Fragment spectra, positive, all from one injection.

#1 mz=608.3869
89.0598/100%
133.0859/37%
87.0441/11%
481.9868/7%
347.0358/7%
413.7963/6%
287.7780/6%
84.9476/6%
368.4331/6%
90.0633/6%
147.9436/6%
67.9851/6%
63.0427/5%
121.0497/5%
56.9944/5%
[M+NH4]+ of C26H54O14, probably HO-PEG13-OH, OCCOCCOCCOCCOCCOCCOCCOCCOCCOCCOCCOCCOCCO. Likely class: Organooxygen compounds. A better scan would help confirm this. Elutes at 149 s.
Annotated peaks: 87.0441 C4H7O2+; 89.0598 C4H9O2+ (piece *CCOCCO); 121.0497 C4H9O4+; 133.0859 C6H13O3+ (piece *CCOCCOCCO)
Chance of each structure for C26H54O14 [M+NH4]+: 0.79 HO-PEG13-OH, OCCOCCOCCOCCOCCOCCOCCOCCOCCOCCOCCOCCOCCO; 0.21 none of these

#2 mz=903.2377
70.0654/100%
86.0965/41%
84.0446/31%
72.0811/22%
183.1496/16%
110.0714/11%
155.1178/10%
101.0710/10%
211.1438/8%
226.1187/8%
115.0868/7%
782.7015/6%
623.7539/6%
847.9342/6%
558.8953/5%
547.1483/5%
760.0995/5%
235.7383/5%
Low-mass fragments fit 155.1178 C8H15N2O+, 115.0868 C5H11N2O+, 110.0714 C5H8N3+, 101.0710 C4H9N2O+, 86.0965 C5H12N+, 84.0446 C4H6NO+, 72.0811 C4H10N+, 70.0654 C4H8N+. Elutes at 230 s.

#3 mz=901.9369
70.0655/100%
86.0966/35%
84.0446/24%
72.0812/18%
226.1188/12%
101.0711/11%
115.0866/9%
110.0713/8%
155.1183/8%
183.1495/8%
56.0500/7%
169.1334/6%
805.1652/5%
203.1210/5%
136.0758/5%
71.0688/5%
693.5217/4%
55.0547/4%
Low-mass fragments fit 169.1334 C9H17N2O+, 155.1183 C8H15N2O+, 136.0758 C8H10NO+, 115.0866 C5H11N2O+, 110.0713 C5H8N3+, 101.0711 C4H9N2O+, 86.0966 C5H12N+, 84.0446 C4H6NO+, 72.0812 C4H10N+, 70.0655 C4H8N+. Elutes at 235 s.

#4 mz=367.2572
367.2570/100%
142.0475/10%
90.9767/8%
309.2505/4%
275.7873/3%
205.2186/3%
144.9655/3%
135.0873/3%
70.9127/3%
Best ion formula, uncertain: C18H36N2NaO4+. A better scan would help confirm this. Elutes at 239 s.

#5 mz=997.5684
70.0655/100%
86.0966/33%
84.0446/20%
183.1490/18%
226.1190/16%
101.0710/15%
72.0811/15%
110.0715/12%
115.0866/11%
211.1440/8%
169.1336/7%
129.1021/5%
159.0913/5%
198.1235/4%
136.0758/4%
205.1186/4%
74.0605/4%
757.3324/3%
Best ion formula, uncertain: C44H77N12O14+. Elutes at 241 s.
Annotated peaks: 70.0655 C4H8N+; 72.0811 C4H10N+; 84.0446 C4H6NO+; 86.0966 C5H12N+; 101.0710 C4H9N2O+; 110.0715 C5H8N3+; 115.0866 C5H11N2O+; 129.1021 C6H13N2O+; 159.0913 C10H11N2+; 169.1336 C9H17N2O+; 183.1490 C10H19N2O+; 198.1235 C9H16N3O2+; 211.1440 C11H19N2O2+; 226.1190 C10H16N3O3+
Chance of each structure for C44H76N12O14 [M+H]+: 0.14 CCC(C)C(NC(=O)C(C)NC(=O)C(C)NC(=O)C(CC(N)=O)NC(=O)C(NC(=O)C(CC(=O)O)NC(=O)C(CCCCN)NC(=O)C1CCCN1C(=O)C(N)C(C)C)C(C)C)C(=O)NC(C)C(=O)O; 0.86 none of these

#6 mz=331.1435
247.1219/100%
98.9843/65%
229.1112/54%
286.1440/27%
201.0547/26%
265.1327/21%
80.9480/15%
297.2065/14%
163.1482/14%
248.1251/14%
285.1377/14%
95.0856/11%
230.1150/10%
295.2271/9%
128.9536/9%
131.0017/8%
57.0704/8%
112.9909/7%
Precursor loses CH2O2 to 285.1377. Low-mass fragments fit 163.1482 C12H19+, 95.0856 C7H11+. Ranked ion formulas (unconfirmed): C12H29O6P2+, score 0.24. Elutes at 269 s.

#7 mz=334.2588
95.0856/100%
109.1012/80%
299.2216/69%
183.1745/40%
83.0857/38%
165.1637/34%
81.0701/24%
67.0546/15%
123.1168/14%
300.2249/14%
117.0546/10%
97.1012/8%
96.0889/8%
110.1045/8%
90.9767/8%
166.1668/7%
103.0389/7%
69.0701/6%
Best ion formula, uncertain: C17H36NO5+. Elutes at 288 s.
Annotated peaks: 67.0546 C5H7+; 69.0701 C5H9+; 81.0701 C6H9+; 83.0857 C6H11+; 95.0856 C7H11+; 97.1012 C7H13+; 103.0389 C4H7O3+; 109.1012 C8H13+; 117.0546 C5H9O3+; 123.1168 C9H15+; 165.1637 C12H21+; 183.1745 C12H23O+; 299.2216 C17H31O4+ (H2O + NH3 lost)

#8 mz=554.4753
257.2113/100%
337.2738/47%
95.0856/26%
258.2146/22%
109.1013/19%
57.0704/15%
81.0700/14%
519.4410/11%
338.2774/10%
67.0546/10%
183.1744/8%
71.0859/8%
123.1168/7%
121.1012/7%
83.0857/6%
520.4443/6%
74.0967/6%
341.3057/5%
Low-mass fragments fit 123.1168 C9H15+, 121.1012 C9H13+, 109.1013 C8H13+, 95.0856 C7H11+, 83.0857 C6H11+, 81.0700 C6H9+, 74.0967 C4H12N+, 71.0859 C5H11+, 67.0546 C5H7+, 57.0704 C4H9+. Elutes at 334 s.

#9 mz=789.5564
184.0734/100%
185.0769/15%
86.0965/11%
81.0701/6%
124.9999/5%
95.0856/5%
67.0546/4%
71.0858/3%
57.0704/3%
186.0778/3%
Low-mass fragments fit 86.0965 C5H12N+, 81.0701 C6H9+. Elutes at 335 s.

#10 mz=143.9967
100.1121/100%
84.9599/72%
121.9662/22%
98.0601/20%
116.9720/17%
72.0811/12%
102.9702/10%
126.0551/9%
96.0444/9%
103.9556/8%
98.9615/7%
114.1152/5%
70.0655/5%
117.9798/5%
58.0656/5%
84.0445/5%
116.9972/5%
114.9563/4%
Reads as inorganic or metal-containing ion. A better scan would help confirm this. Elutes at 335 s.

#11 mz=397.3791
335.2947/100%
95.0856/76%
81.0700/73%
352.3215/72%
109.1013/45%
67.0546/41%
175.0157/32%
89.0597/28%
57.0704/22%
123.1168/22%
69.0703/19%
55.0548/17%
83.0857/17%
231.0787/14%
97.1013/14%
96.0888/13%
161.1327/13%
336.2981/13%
Precursor loses C2H7N to 352.3215. Low-mass fragments fit 161.1327 C12H17+, 123.1168 C9H15+, 109.1013 C8H13+, 97.1013 C7H13+, 95.0856 C7H11+, 89.0597 C4H9O2+, 83.0857 C6H11+, 81.0700 C6H9+, 69.0703 C5H9+, 67.0546 C5H7+, 57.0704 C4H9+. Ranked ion formulas (unconfirmed): C24H49N2O2+, score 0.33. Elutes at 369 s.

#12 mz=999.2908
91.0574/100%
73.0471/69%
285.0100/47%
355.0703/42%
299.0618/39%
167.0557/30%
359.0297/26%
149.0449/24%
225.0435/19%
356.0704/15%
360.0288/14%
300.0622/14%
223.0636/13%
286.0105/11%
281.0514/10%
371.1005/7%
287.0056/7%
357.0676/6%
Reads as siloxane background ion. Elutes at 432 s.

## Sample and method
Source: Homo sapiens
Mass spectrometer: Q Exactive
Material: human milk
Tags: Human milk, Breastmilk
